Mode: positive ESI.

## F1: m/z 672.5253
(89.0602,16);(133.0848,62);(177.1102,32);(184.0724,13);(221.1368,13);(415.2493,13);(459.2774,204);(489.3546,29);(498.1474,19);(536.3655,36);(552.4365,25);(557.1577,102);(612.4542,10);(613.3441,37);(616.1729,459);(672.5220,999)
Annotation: Ion C34H74NO11+, likely [M+NH4]+ of C34H70O11; structure open. RT 134 s.

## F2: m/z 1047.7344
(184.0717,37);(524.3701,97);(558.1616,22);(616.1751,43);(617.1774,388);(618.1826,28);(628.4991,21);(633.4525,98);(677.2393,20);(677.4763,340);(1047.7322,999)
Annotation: Composition C52H109N2O14P2+; not identified further. A better scan would help confirm this. RT 138 s.

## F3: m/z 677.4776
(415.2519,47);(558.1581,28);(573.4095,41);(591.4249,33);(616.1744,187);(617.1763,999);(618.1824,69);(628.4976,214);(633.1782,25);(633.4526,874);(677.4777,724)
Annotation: Ion formula probably C34H70NaO11+. This ion alone may not settle the call. RT 137 s.

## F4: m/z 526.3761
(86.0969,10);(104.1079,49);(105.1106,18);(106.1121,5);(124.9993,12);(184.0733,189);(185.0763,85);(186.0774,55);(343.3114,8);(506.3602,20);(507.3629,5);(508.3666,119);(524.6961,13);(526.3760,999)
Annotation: Precursor loses H2O to 508.3666. Low-mass fragments fit 86.0969 C5H12N+. RT 146 s.

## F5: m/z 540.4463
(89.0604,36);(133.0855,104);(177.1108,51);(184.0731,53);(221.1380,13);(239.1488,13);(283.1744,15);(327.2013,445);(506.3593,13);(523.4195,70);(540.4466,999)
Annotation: Ion C28H62NO8+, likely [M+NH4]+ of C28H58O8; structure open. RT 146 s.
Chance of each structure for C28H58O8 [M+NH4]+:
- 0.41 CCCCCCCCCCCCCCOCCOCCOCCOCCOCCOCCOCCO
- 0.06 CCCCCCCCCCCCC(C)OCCOCCOCCOCCOCCOCCOCCO (in silico)
- 0.53 none of these
Peak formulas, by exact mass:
- 184.0731 = C9H12O4+•
- 327.2013 = C14H31O8+
- 523.4195 = C28H59O8+ loss of NH3
- 540.4466 = precursor

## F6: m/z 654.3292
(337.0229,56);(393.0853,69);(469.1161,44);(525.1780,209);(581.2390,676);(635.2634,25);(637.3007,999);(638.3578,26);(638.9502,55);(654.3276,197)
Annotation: Formula candidates: C27H53NNaO15+ (score 0.35, explains 69%); C40H45N3NaO4+ (score 0.09, explains 69%). Precursor loses NH3 to 637.3007. RT 156 s.

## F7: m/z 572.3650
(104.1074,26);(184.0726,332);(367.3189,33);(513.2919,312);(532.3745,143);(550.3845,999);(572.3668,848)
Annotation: Composition C28H56NNaO7P+; not identified further. RT 157 s.

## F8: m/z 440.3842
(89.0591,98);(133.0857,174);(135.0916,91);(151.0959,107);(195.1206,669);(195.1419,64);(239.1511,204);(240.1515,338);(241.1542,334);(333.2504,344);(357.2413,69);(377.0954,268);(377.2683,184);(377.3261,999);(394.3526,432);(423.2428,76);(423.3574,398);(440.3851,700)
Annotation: Precursor loses NH3 to 423.3574. Low-mass fragments fit 135.0916 C8H11N2+, 133.0857 C6H13O3+, 89.0591 C4H9O2+. Possible markers: 133.0857 (polyethylene glycol unit). RT 131 s.

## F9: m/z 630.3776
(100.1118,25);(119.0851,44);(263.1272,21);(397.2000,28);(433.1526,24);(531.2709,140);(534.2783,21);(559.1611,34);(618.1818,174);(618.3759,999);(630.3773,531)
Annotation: Formula candidates: C39H52NO6+ (score 0.30, explains 74%). RT 130 s.

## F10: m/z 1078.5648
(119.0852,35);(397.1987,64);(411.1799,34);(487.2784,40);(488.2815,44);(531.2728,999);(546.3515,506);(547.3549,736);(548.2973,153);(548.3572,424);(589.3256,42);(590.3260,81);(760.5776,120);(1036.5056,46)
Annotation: Ion formula probably C66H80NO12+. This ion alone may not settle the call. Some main peaks are unassigned, so the spectrum may be mixed. RT 133 s.

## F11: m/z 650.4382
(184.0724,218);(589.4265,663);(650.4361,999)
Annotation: Ion formula probably C33H65NO9P+. A better scan would help confirm this. RT 143 s.

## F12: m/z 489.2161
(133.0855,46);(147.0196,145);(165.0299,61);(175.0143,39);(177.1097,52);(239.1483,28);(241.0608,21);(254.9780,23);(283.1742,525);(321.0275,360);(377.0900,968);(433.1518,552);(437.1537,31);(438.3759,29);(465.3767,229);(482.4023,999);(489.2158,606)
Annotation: Ion formula probably C23H39O7P2+. This ion alone may not settle the call. RT 129 s.
Peak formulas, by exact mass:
- 133.0855 = C6H13O3+
- 147.0196 = C5H8O3P+
- 165.0299 = C5H10O4P+
- 321.0275 = C11H15O7P2+ loss of C12H24
- 377.0900 = C15H23O7P2+ loss of C8H16
- 433.1518 = C19H31O7P2+ loss of C4H8
- 489.2158 = precursor

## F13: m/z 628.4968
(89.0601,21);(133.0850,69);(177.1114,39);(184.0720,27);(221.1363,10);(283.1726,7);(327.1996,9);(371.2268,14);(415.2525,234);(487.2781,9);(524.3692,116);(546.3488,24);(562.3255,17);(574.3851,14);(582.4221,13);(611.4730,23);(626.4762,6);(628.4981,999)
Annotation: [M+NH4]+ of C32H66O10; a weak lead is CCCCCCCCCCCCCCOCCOCCOCCOCCOCCOCCOCCOCCOCCO or something close to it. RT 137 s.
Chance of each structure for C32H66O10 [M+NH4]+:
- 0.44 CCCCCCCCCCCCCCOCCOCCOCCOCCOCCOCCOCCOCCOCCO
- 0.03 CCCCCCCCCCCCC(C)OCCOCCOCCOCCOCCOCCOCCOCCOCCO (in silico)
- 0.53 none of these
Peak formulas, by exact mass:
- 89.0601 = C4H9O2+
- 133.0850 = C6H13O3+
- 177.1114 = C8H17O4+
- 184.0720 = C9H12O4+•
- 327.1996 = C14H31O8+
- 371.2268 = C16H35O9+
- 415.2525 = C18H39O10+
- 611.4730 = C32H67O10+ loss of NH3
- 628.4981 = precursor

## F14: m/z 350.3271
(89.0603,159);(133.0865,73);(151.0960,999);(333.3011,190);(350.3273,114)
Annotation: [M+NH4]+ of C19H40O4; a weak lead is 2-[2-(2-tridecoxyethoxy)ethoxy]ethanol, CCCCCCCCCCCCCOCCOCCOCCO or something close to it. Class: Organooxygen compounds. RT 136 s.
Chance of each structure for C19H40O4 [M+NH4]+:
- 0.51 2-[2-(2-tridecoxyethoxy)ethoxy]ethanol, CCCCCCCCCCCCCOCCOCCOCCO
- 0.49 none of these
Peak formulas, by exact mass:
- 151.0960 = C6H15O4+ loss of C13H29N
- 350.3273 = precursor

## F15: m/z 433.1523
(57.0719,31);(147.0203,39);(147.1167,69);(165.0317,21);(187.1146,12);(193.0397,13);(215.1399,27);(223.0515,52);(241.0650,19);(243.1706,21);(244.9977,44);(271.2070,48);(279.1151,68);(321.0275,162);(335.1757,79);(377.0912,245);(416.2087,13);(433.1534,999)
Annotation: Precursor loses H3PO4 to 335.1757. Low-mass fragments fit 147.1167 C11H15+. RT 128 s.

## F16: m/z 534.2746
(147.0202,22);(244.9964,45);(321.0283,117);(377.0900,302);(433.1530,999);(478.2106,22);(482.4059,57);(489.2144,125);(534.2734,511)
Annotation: Formula candidates: C25H46NO7P2+ (score 0.34, explains 85%). Precursor loses C2H7N to 489.2144. RT 129 s.

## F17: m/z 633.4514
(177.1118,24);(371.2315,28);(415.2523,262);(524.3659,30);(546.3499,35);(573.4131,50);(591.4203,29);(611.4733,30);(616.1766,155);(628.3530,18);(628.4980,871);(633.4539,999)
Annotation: Ion formula probably C32H66NaO10+. This ion alone may not settle the call. RT 137 s.

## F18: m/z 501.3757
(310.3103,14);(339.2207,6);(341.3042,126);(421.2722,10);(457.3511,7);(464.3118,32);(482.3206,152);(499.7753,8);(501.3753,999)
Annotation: Ion formula probably C26H54NaO7+. A better scan would help confirm this. RT 152 s.

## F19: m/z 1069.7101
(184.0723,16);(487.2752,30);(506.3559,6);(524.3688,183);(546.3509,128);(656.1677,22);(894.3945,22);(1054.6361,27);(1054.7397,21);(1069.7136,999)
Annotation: Composition C52H108N2NaO14P2+; not identified further. This ion alone may not settle the call. RT 135 s.

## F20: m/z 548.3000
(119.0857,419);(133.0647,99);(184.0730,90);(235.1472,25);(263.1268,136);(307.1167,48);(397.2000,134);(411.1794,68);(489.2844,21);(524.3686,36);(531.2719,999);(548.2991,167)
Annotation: Ion C33H42NO6+, likely [M+NH4]+ of C33H38O6; structure open. RT 132 s.
Peak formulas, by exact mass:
- 119.0857 = C9H11+
- 133.0647 = C9H9O+
- 263.1268 = C15H19O4+
- 307.1167 = C16H19O6+
- 397.2000 = C24H29O5+ loss of C9H13NO
- 411.1794 = C24H27O6+ loss of C9H15N
- 531.2719 = C33H39O6+ loss of NH3
- 548.2991 = precursor

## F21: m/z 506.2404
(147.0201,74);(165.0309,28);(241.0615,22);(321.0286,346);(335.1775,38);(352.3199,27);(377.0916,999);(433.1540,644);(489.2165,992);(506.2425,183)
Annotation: Ion C23H42NO7P2+, likely [M+NH4]+ of C23H38O7P2; structure open. RT 126 s.
Chance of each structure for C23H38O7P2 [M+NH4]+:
- 0.18 CC(C)(C)c1cc(C(C)(C)C)c(OP2OCC3(CO2)COP(=O)(O)OC3)c(C(C)(C)C)c1 (in silico)
- 0.82 none of these
Peak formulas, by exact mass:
- 147.0201 = C5H8O3P+
- 321.0286 = C11H15O7P2+ loss of C12H27N
- 377.0916 = C15H23O7P2+ loss of C8H19N
- 433.1540 = C19H31O7P2+ loss of C4H11N
- 489.2165 = C23H39O7P2+ loss of NH3
- 506.2425 = precursor

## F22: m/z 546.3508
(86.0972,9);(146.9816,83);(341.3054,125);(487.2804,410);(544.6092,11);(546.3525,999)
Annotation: Probably LPC 18:0, C26H54NO7P, as [M+Na]+. RT 137 s.
Peak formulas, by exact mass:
- 146.9816 = C2H5NaO4P+
- 341.3054 = C21H41O3+
- 487.2804 = C23H45NaO7P+ loss of C3H9N
- 546.3525 = precursor

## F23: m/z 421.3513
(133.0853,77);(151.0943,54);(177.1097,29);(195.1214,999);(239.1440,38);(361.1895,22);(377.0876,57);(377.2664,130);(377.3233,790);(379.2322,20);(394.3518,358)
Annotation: Ion formula probably C23H49O6+. This ion alone may not settle the call. RT 131 s.

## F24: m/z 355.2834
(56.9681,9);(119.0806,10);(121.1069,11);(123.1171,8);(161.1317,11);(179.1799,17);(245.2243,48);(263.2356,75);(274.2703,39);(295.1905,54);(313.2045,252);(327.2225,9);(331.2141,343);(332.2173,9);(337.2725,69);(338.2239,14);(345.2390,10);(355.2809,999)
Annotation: Ion formula probably C19H40NaO4+. This ion alone may not settle the call. RT 133 s.

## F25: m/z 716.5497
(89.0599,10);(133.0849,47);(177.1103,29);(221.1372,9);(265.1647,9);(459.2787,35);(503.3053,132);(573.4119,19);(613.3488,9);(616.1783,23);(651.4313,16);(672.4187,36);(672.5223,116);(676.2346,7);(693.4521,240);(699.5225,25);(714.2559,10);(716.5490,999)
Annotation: Ion C36H78NO12+, likely [M+NH4]+ of C36H74O12; structure open. RT 135 s.

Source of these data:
Source: Mus musculus
Time: 10 months
Material: plasma
Treatment: maternal Western diet plus BPA
Project: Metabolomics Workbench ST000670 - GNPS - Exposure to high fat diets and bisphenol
Keywords: Metabolomics Workbench, ST000670, MS analysis
